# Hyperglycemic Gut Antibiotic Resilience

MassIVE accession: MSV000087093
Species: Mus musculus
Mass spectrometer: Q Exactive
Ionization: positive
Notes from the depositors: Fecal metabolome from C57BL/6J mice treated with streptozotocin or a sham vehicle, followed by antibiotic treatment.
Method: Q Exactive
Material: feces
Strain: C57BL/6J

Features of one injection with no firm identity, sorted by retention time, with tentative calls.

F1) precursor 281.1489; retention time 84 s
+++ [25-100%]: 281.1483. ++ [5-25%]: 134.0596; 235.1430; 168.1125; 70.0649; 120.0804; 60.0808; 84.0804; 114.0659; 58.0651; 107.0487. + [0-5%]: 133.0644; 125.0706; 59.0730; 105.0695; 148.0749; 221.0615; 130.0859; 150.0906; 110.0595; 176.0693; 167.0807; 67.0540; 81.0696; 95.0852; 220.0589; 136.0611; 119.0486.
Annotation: Mass differences fit CH2O2 to 235.1430. Tentatively C[N+](C)(C)CC(=O)NC(Cc1ccc(O)cc1)C(=O)O (C14H21N2O4, [M]+). Confidence 0.66.
Candidates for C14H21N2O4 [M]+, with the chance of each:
- 0.66 C[N+](C)(C)CC(=O)NC(Cc1ccc(O)cc1)C(=O)O
- 0.34 none of these

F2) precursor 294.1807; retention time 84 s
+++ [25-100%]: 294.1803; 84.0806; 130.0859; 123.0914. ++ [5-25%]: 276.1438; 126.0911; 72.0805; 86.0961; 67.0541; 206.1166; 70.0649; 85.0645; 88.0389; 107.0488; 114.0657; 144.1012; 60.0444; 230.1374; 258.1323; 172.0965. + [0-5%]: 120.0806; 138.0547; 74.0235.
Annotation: Best ion formula, uncertain: C15H24N3O3+. Class: Carboxylic acids and derivatives. Confidence 0.71.
Candidates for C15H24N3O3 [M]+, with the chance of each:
- 0.14 CC(=O)NC(CCCC[n+]1ccc(N(C)C)cc1)C(=O)O (in silico)
- 0.86 none of these

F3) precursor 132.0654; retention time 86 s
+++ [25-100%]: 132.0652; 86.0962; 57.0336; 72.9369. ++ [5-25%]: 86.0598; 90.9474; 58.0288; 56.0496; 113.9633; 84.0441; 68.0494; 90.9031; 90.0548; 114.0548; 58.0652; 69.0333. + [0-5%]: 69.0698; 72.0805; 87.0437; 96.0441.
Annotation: Mass differences fit C2H2O to 90.0548, CH2O2 to 86.0598, CH2O2 + H2O to 68.0494, C2H5NO2 to 57.0336. Likely formula C5H9NO3 ([M+H]+, ion C5H10NO3+). Confidence 0.86.

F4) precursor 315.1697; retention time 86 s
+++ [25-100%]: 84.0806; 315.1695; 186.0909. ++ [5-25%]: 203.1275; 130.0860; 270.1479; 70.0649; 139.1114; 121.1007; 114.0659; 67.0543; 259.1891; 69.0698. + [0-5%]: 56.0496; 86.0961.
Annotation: Mass differences fit CH3NO to 270.1479. Best ion formula, uncertain: C18H23N2O3+. This spectrum alone may not be enough to confirm it. Confidence 0.72.

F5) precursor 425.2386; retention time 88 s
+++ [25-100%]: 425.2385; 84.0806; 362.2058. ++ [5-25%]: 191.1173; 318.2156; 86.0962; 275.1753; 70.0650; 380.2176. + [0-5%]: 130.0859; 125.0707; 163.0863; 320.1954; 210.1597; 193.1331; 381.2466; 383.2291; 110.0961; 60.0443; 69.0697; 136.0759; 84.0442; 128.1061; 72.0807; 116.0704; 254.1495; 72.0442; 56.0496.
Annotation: Mass differences fit CH3NO to 380.2176. Likely formula C20H32N4O6 ([M+H]+, ion C20H33N4O6+). Class: Carboxylic acids and derivatives. Confidence 0.71.

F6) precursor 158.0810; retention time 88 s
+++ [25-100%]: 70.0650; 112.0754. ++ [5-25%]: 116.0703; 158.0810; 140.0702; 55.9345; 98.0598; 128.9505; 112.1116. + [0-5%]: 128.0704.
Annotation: Mass differences fit H2O to 140.0702, C2H2O to 116.0703, CH2O2 to 112.0754. Likely N-acetylproline, CC(=O)N1CCCC1C(=O)O (C7H11NO3, [M+H]+). Class: Carboxylic acids and derivatives. Confidence 0.84.
Candidates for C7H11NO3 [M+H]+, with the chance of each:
- 0.84 N-acetylproline, CC(=O)N1CCCC1C(=O)O
- 0.16 none of these

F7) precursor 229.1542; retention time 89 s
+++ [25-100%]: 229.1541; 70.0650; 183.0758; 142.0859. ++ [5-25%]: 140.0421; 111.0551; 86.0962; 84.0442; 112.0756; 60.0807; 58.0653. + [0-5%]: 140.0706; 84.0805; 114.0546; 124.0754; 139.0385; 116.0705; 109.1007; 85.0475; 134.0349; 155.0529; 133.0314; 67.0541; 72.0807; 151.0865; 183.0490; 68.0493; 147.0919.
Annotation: Best ion formula, uncertain: C11H21N2O3+. Class: Carboxylic acids and derivatives. Confidence 0.80.

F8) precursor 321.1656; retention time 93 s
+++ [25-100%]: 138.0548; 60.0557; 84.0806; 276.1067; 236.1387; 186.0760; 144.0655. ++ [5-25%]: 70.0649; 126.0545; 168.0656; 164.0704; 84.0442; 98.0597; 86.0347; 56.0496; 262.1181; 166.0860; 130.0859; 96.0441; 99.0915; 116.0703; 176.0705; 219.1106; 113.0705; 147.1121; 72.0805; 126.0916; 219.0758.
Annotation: Mass differences fit C2H7N to 276.1067. Likely formula C13H24N2O7 ([M+H]+, ion C13H25N2O7+). Class: Organooxygen compounds. This scan alone may not settle the call. Confidence 0.79.

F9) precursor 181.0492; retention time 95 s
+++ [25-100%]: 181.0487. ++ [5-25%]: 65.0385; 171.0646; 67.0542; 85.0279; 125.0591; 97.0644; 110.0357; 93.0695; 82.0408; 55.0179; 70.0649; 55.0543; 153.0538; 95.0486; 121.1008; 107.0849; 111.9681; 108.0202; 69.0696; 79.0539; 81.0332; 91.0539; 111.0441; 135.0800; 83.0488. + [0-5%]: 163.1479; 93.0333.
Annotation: Mass differences fit CO to 153.0538, C3H2O3 to 95.0486. By mass alone: 93.0695 C7H9+, 85.0279 C4H5O2+, 67.0542 C5H7+, 65.0385 C5H5+, 55.0179 C3H3O+.

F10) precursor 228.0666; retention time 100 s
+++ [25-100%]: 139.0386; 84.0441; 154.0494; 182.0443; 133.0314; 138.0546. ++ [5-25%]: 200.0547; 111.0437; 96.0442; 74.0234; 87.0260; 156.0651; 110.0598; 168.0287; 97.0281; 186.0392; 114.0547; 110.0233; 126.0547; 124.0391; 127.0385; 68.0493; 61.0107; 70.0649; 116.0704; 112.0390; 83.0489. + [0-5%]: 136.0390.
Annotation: By mass alone: 154.0494 C7H8NO3+, 139.0386 C7H7O3+, 138.0546 C7H8NO2+, 111.0437 C6H7O2+, 96.0442 C5H6NO+.

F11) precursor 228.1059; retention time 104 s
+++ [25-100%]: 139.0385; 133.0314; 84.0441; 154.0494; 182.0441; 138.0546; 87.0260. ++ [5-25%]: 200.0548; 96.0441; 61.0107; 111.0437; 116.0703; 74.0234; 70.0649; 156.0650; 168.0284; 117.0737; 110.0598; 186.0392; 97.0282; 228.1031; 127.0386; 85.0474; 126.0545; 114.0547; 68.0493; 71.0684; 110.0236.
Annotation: By mass alone: 138.0546 C7H8NO2+, 116.0703 C5H10NO2+, 111.0437 C6H7O2+, 96.0441 C5H6NO+, 84.0441 C4H6NO+. Possible markers: 84.0441 (glutamate or glutamine fragment).

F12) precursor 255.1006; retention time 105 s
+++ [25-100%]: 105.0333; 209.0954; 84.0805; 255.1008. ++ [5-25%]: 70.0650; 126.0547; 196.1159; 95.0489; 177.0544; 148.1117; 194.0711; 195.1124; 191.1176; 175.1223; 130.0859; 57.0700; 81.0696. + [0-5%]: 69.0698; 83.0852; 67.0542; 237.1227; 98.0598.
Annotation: Mass differences fit CH2O2 to 209.0954. By mass alone: 148.1117 C10H14N+, 130.0859 C6H12NO2+, 95.0489 C6H7O+, 84.0805 C5H10N+, 70.0650 C4H8N+. Possible markers: 84.0805 (lysine or pipecolate immonium), 70.0650 (proline immonium). Ranked ion formulas (unconfirmed): C8H19N2O5S+ (score 0.14, explains 73%).

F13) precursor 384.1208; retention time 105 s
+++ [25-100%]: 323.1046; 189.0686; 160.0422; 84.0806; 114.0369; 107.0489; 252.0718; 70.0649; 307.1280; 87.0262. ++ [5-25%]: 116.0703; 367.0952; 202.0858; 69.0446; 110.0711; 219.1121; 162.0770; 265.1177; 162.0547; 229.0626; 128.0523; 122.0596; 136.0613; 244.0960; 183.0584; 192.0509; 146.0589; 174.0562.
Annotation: Mass differences fit NH3 to 367.0952. Likely formula C16H21N3O6S ([M+H]+, ion C16H22N3O6S+). Class: Carboxylic acids and derivatives. Confidence 0.77.
Candidates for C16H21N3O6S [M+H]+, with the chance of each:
- 0.50 amoxicilloic acid, CC1(C)SC(C(NC(=O)C(N)c2ccc(O)cc2)C(=O)O)NC1C(=O)O
- 0.04 CC(C)(S)C(N=CC(NC(=O)C(N)c1ccc(O)cc1)C(=O)O)C(=O)O
- 0.46 none of these

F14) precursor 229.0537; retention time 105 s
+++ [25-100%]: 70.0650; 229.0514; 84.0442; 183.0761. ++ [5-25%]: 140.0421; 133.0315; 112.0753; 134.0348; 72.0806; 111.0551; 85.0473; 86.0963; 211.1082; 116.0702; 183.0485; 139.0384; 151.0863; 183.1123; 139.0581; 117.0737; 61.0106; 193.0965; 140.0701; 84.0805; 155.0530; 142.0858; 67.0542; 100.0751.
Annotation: Best ion formula, uncertain: C9H10NO6+. The selected precursor is its M+1 isotope peak.

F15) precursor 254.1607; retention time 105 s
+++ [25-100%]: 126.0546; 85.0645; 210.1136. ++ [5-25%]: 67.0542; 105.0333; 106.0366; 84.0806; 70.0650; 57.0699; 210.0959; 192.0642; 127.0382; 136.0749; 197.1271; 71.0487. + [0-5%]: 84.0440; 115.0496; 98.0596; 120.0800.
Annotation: Best ion formula, uncertain: C11H20N5O2+. This ion alone may not settle the call. Confidence 0.57.
